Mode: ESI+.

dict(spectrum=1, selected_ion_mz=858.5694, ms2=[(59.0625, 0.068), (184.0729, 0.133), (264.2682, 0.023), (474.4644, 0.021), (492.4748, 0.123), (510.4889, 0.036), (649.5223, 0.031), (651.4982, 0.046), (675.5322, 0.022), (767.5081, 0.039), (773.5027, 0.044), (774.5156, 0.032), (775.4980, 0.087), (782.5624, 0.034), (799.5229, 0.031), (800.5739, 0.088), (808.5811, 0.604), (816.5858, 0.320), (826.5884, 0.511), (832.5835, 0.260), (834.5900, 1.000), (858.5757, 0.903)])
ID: Best ion formula, uncertain: C50H76N5O7+. This ion alone may not settle the call. Elutes at 5.2 min.

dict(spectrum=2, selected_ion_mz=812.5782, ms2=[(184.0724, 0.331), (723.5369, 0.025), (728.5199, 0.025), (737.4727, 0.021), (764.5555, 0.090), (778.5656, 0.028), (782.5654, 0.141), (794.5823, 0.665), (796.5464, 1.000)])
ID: Best ion formula, uncertain: C45H83NO9P+. Confidence 0.62. Elutes at 5.3 min.
Annotated peaks: 184.0724 C5H15NO4P+; 764.5555 C44H79NO7P+ (CH4O2 lost); 782.5654 C44H81NO8P+ (CH2O lost); 796.5464 C44H79NO9P+ (CH4 lost)

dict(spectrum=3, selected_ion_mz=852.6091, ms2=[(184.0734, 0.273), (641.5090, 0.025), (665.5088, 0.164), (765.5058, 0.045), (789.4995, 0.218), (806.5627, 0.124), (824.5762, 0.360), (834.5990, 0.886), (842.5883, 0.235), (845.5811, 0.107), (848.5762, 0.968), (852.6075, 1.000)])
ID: Mass differences fit H2O to 834.5990, C2H4 to 824.5762. Elutes at 5.4 min.

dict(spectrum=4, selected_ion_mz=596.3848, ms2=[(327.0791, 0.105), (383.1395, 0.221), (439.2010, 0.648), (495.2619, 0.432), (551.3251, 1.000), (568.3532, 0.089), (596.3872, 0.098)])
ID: Mass differences fit C2H7N to 551.3251. Ranked ion formulas (unconfirmed): C36H55NO4P+ 0.09. Elutes at 5.7 min.

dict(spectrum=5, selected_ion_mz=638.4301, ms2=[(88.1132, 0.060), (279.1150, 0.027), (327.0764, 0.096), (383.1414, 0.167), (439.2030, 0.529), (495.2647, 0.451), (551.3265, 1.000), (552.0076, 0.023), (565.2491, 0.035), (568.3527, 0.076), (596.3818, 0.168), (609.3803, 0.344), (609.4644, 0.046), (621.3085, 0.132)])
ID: Mass differences fit C3H6 to 596.3818. By mass alone: 88.1132 C5H14N+. Elutes at 5.7 min.

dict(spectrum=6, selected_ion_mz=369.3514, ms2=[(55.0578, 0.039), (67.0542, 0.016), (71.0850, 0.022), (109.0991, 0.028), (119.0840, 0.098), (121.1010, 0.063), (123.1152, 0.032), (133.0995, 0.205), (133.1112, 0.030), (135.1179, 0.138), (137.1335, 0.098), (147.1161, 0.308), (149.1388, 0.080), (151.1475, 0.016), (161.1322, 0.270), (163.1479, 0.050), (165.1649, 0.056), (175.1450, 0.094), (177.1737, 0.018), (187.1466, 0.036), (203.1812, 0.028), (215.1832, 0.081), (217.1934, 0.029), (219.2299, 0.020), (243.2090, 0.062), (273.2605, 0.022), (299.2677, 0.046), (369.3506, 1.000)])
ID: By mass alone: 165.1649 C12H21+, 163.1479 C12H19+, 161.1322 C12H17+, 149.1388 C5H17N4O+, 137.1335 C10H17+, 135.1179 C10H15+, 121.1010 C9H13+, 71.0850 C5H11+, 67.0542 C5H7+. Elutes at 6.9 min.

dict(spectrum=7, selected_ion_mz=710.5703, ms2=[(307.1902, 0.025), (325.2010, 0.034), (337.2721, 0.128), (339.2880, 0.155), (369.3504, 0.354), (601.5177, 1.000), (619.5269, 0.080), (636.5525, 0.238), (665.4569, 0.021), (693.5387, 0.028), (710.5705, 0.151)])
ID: Ranked ion formulas (unconfirmed): C45H76NO5+ 0.52. If right, neutral C45H72O5, [M+NH4]+. Assuming C45H76NO5+: assigned ions: 619.5269 C39H71O5+, 601.5177 C39H69O4+, 369.3504 C27H45+, 339.2880 C21H39O3+, 337.2721 C21H37O3+. Elutes at 7.8 min.

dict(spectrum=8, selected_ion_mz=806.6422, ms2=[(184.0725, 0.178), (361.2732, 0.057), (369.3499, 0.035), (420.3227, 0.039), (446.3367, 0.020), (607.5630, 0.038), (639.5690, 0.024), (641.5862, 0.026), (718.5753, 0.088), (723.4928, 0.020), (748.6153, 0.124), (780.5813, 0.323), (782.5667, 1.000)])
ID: Best ion formula, uncertain: C46H89NNaO8+. This ion alone may not settle the call. Much of the strong signal is not assigned to this ion. Elutes at 7.9 min.

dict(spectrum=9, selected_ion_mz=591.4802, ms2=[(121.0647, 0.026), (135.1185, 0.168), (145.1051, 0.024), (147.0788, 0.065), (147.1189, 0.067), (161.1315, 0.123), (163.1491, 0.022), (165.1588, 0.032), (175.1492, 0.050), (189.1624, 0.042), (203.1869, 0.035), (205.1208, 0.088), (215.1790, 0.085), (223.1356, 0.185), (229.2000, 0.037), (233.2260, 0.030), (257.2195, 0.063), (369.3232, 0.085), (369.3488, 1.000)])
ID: Tentatively Cc1ccc(OCCCCCC(=O)OC2CCC3(C)C(=CCC4C3CCC3(C)C(C(C)CCCC(C)C)CCC43)C2)cc1 or a related isomer (C40H62O3, [M+H]+). Class: Steroids and steroid derivatives. Confidence 0.51. Elutes at 8.1 min.
Annotated peaks: 161.1315 C12H17+; 175.1492 C13H19+; 189.1624 C14H21+; 205.1208 C13H17O2+; 215.1790 C16H23+; 369.3488 C27H45+
Structure candidates for C40H62O3 [M+H]+, most likely first: 0.22 Cc1ccc(OCCCCCC(=O)OC2CCC3(C)C(=CCC4C3CCC3(C)C(C(C)CCCC(C)C)CCC43)C2)cc1; 0.20 CCCCCCOc1ccc(C(=O)OC2CCC3(C)C(=CCC4C3CCC3(C)C(C(C)CCCC(C)C)CCC43)C2)cc1; 0.08 CCCCCCCCC1CCC2C3CC=C4CC(OC(=O)Oc5ccc(CCCCCC)cc5)CCC4(C)C3CCC12C; 0.05 CCCCCCOc1ccccc1C(=O)OC1CCC2(C)C(=CCC3C2CCC2(C)C(C(C)CCCC(C)C)CCC32)C1; 0.45 none of these

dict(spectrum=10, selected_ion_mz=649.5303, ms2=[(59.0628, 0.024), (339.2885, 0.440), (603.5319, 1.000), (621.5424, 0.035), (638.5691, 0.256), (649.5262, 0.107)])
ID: Best ion formula, uncertain: C40H74O4P+. Elutes at 8.1 min.

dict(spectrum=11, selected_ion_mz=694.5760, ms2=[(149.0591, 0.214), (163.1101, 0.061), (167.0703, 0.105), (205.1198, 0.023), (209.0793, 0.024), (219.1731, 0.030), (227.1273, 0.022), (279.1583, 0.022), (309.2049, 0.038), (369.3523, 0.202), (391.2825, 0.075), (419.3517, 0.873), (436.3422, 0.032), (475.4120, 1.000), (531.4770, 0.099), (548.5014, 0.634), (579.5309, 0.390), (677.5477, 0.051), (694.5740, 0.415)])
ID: Best ion formula, uncertain: C45H76NO4+. A better scan would help confirm this. Confidence 0.86. Elutes at 8.2 min.
Annotated peaks: 149.0591 C9H9O2+; 167.0703 C9H11O3+; 369.3523 C27H45+; 391.2825 C24H39O4+; 419.3517 C27H47O3+; 475.4120 C31H55O3+; 531.4770 C35H63O3+; 548.5014 C35H66NO3+; 579.5309 C37H71O4+; 677.5477 C45H73O4+ (NH3 lost); 694.5740 C45H76NO4+ (precursor)

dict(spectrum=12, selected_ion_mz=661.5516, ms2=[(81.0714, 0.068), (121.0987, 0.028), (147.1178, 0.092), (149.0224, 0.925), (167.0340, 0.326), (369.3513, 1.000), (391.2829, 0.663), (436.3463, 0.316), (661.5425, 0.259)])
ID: Best ion formula, uncertain: C40H73N2O5+. Confidence 0.62. Elutes at 8.4 min.
Annotated peaks: 147.1178 C11H15+; 149.0224 C8H5O3+; 167.0340 C8H7O4+; 369.3513 C27H45+; 391.2829 C24H39O4+

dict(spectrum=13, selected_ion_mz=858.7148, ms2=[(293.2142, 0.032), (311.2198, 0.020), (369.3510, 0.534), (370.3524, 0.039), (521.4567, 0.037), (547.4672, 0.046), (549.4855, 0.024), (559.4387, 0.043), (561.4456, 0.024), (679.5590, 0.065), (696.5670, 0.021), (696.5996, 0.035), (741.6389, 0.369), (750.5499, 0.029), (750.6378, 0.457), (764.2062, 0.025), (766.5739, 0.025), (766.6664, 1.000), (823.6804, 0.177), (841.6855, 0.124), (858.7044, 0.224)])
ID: Best ion formula, uncertain: C53H96NO7+. Confidence 0.56. Elutes at 8.8 min.
Annotated peaks: 369.3510 C27H45+; 559.4387 C35H59O5+; 741.6389 C48H85O5+; 750.6378 C46H86O7+•; 766.6664 C50H88NO4+ (C3H8O3 lost); 823.6804 C53H91O6+ (H2O + NH3 lost); 841.6855 C53H93O7+ (NH3 lost)

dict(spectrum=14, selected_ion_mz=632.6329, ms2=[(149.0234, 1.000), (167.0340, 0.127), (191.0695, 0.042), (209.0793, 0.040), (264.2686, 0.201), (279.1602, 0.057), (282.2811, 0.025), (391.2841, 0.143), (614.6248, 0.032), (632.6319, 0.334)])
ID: Best ion formula, uncertain: C42H82NO2+. Much of the strong signal is not assigned to this ion. Elutes at 9.0 min.

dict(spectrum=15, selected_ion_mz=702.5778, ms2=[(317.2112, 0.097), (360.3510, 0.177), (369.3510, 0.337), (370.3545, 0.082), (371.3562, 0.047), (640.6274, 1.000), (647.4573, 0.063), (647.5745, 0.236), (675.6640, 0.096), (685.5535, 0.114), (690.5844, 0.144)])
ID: Composition C45H77NNaO3+; not identified further. This ion alone may not settle the call. Much of the strong signal is not assigned to this ion. Elutes at 9.2 min.

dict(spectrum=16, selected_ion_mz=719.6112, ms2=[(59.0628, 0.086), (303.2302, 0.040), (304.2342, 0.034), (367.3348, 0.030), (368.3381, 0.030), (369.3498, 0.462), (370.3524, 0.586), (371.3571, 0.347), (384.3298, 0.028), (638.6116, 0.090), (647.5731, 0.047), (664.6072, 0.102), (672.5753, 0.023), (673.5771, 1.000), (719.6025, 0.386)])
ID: Ranked ion formulas (unconfirmed): C40H83N2O8+ 0.08. Elutes at 9.3 min.

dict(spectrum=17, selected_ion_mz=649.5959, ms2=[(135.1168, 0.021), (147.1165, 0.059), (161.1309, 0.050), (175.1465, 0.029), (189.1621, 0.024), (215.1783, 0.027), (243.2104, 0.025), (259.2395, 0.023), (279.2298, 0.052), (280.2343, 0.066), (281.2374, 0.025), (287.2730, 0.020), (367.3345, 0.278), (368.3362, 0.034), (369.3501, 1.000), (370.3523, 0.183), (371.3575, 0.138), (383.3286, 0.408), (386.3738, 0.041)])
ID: By mass alone: 147.1165 C11H15+. Ranked ion formulas (unconfirmed): C45H77O2+ 0.14; C42H78N2NaO+ 0.14. Elutes at 9.3 min.

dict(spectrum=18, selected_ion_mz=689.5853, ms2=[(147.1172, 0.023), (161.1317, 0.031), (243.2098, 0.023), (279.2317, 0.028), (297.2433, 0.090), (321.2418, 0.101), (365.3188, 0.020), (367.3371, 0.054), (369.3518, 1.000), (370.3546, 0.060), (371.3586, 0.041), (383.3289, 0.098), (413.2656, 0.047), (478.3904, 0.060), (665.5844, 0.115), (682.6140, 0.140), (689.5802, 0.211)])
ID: Best ion formula, uncertain: C47H77O3+. Confidence 0.59. Elutes at 9.7 min.
Annotated peaks: 297.2433 C18H33O3+; 321.2418 C20H33O3+; 367.3371 C27H43+; 369.3518 C27H45+; 383.3289 C27H43O+; 689.5802 C47H77O3+ (precursor)
Structure candidates for C47H76O3 [M+H]+, most likely first: 0.15 CCCc1oc(C=CCCCCCCCCC(=O)OC2CCC3(C)C(=CCC4C3CCC3(C)C(C(C)CCCC(C)C)CCC43)C2)c(C)c1C; 0.85 none of these

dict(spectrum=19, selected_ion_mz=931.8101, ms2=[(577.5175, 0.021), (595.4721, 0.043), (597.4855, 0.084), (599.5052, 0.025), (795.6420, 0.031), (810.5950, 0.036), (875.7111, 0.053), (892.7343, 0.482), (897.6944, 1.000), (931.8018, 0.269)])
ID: Best ion formula, uncertain: C57H107N2O7+. This ion alone may not settle the call. Much of the strong signal is not assigned to this ion. Elutes at 9.8 min.

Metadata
Organism: Homo sapiens
Material: plasma
Title: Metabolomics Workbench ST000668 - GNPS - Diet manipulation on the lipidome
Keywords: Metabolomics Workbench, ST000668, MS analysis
